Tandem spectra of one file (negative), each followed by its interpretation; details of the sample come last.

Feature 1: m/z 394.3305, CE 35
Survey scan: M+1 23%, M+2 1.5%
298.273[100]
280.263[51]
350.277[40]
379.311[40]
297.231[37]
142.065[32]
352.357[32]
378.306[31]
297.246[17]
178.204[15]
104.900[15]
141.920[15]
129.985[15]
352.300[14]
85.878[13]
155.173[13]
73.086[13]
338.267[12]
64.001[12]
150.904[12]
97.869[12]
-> C24H44NO3-; most likely C24H45NO3 as [M-H]-. No structure assigned. Likely class: Carboxylic acids and derivatives. This scan alone may not settle the call. (p = 0.87). RT = 2.2 min.
Peak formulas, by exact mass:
142.065 C10H8N-
280.263 C18H34NO- (loss of C6H10O2)
298.273 C18H36NO2- (loss of C6H8O)
338.267 C20H36NO3- (loss of C4H8)

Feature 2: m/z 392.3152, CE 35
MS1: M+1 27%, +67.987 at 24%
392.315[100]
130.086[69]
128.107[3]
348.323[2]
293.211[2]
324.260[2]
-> Probably FA 18:2 amide of leucine, C24H43NO3, as [M-H]-. (p = 0.78). RT = 2.2 min.
Peak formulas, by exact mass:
128.107 C7H14NO-
130.086 C6H12NO2-
392.315 precursor

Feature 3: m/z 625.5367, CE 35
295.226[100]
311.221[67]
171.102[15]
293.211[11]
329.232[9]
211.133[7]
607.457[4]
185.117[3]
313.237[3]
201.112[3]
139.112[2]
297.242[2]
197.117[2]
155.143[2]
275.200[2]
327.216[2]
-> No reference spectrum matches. Candidate ion formulas, none certain: C38H73O6- (score 0.35, explains 96%). The spectrum may be mixed. RT = 2.3 min

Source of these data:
Organism: Homo sapiens
Instrument: Obitrap ID-X Tribrid
Decomposition stage: Skeletonised
Material: tibial bone
Method: HILIC, negative ESI, metabolomics
Clinical group: deceased body donor
Time: 872 days post-mortem
Study: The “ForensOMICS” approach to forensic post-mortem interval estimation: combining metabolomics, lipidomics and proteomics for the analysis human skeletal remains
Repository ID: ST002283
